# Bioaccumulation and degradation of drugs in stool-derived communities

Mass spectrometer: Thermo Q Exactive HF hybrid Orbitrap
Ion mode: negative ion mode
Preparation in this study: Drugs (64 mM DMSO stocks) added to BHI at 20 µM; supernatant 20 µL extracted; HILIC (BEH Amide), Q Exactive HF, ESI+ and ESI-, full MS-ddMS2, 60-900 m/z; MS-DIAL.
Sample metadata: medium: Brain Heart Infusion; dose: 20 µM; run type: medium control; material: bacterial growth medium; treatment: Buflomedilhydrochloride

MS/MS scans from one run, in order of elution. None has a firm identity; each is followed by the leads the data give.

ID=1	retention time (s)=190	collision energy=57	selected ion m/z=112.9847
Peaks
1) 68.9948 <100> <CF3- loss of CO2>
2) 112.9848 <4> <precursor>
Likely Trifluoroacetic acid, O=C(O)C(F)(F)F (C2HF3O2, [M-H]-). Likely class: Carboxylic acids and derivatives. Estimated probability 0.81.
Candidates for C2HF3O2 [M-H]-, with the chance of each: 0.81 Trifluoroacetic acid, O=C(O)C(F)(F)F; 0.19 other

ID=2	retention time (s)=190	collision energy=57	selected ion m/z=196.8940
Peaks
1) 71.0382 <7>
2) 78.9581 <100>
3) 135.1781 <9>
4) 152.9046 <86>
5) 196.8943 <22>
Reads as inorganic or metal-containing ion. This scan alone may not settle the call. Estimated probability 0.78.

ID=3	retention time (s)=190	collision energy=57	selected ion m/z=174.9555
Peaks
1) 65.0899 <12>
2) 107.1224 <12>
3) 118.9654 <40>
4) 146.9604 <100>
Reads as inorganic or metal-containing ion. This scan alone may not settle the call. Estimated probability 0.78.

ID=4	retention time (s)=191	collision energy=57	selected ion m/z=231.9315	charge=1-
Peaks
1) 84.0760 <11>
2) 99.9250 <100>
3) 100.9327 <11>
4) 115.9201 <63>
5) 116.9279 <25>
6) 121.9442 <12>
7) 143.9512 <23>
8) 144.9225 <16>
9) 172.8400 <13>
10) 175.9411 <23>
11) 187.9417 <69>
Reads as inorganic or metal-containing ion. Estimated probability 0.80.

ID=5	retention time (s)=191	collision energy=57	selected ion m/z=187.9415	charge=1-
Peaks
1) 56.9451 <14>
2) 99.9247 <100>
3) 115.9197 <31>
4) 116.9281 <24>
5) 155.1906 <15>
Reads as inorganic or metal-containing ion. Estimated probability 0.80.

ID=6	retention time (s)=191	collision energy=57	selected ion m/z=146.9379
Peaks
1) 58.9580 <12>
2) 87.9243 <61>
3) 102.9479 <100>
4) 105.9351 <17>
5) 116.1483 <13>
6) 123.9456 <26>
Likely iron adduct ion: FeC2H3O4-. Estimated probability 0.96.

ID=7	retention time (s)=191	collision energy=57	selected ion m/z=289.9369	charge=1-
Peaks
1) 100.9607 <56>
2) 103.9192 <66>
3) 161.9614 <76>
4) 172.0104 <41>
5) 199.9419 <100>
Reads as inorganic or metal-containing ion. Estimated probability 0.65.

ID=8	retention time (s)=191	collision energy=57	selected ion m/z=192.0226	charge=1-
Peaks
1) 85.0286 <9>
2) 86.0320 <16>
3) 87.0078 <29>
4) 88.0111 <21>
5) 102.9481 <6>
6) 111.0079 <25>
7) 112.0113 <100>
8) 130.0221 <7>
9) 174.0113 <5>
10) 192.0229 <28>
Tentative composition C6H7O7-. The selected precursor is its M+1 isotope peak.

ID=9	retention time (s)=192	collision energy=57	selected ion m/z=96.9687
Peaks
1) 78.9581 <100> <CClO2- loss of H2O>
2) 79.9565 <4>
3) 96.9684 <12> <precursor>
Tentative composition CH2ClO3-. This scan alone may not settle the call. Estimated probability 0.79.

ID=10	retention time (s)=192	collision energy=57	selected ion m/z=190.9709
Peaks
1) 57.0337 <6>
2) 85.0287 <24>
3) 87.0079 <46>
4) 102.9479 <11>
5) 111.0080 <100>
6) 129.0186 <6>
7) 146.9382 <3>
No confident formula. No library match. The spectrum may be mixed.

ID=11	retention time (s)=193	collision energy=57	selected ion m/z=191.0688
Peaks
1) 57.0337 <7> <C3H5O->
2) 85.0286 <25> <C4H5O2->
3) 87.0079 <44> <C3H3O3->
4) 102.9480 <15>
5) 111.0079 <100> <C5H3O3- loss of CH8N2O2>
6) 129.0186 <7> <C5H5O4- loss of CH6N2O>
7) 146.9380 <5>
8) 173.0089 <3>
Tentative composition C6H11N2O5-. Estimated probability 0.80. The spectrum may be mixed.

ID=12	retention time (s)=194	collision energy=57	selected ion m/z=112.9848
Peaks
1) 68.9948 <100> <CF3- loss of CO2>
2) 112.9848 <4> <precursor>
Likely Trifluoroacetic acid, O=C(O)C(F)(F)F (C2HF3O2, [M-H]-). Estimated probability 0.81.
Candidates for C2HF3O2 [M-H]-, with the chance of each: 0.81 Trifluoroacetic acid, O=C(O)C(F)(F)F; 0.19 other

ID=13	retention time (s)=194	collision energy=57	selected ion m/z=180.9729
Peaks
1) 63.9931 <13>
2) 92.9188 <37>
3) 92.9926 <69>
4) 94.0458 <19>
5) 136.9086 <23>
6) 136.9724 <16>
7) 136.9827 <100> <C2HF3NaO2- loss of CO2>
8) 180.9729 <32> <precursor>
Likely Trifluoroacetic acid, O=C(O)C(F)(F)F (C2HF3O2, [M-H+HCOONa]-). Another ion of the same compound would help confirm this. Estimated probability 0.76.

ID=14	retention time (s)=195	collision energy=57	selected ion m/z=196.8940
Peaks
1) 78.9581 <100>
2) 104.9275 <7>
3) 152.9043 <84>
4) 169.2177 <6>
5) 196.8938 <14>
Reads as inorganic or metal-containing ion. This scan alone may not settle the call. Estimated probability 0.78.

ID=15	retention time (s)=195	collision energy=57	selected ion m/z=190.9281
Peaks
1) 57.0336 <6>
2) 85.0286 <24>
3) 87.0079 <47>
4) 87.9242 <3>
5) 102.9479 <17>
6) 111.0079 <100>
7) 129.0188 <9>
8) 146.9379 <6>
Reads as inorganic or metal-containing ion. This scan alone may not settle the call. Estimated probability 0.78. The spectrum may be mixed.

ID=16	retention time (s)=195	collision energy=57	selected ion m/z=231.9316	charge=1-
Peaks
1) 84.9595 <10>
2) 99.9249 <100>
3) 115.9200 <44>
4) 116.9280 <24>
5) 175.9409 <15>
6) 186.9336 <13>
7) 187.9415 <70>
Reads as inorganic or metal-containing ion. Estimated probability 0.80.

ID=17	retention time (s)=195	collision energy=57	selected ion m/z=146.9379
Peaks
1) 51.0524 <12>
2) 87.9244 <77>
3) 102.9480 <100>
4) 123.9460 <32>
Likely iron adduct ion: FeC2H3O4-. Estimated probability 0.96.

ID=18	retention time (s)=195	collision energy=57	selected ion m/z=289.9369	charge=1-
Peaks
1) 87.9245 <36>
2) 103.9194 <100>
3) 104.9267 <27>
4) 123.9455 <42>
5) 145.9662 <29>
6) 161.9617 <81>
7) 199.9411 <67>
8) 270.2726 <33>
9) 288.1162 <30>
Reads as inorganic or metal-containing ion. Estimated probability 0.80.

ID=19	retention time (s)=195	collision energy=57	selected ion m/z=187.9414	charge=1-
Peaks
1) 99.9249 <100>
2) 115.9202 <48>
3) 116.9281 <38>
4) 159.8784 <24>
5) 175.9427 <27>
Reads as inorganic or metal-containing ion. Estimated probability 0.80.
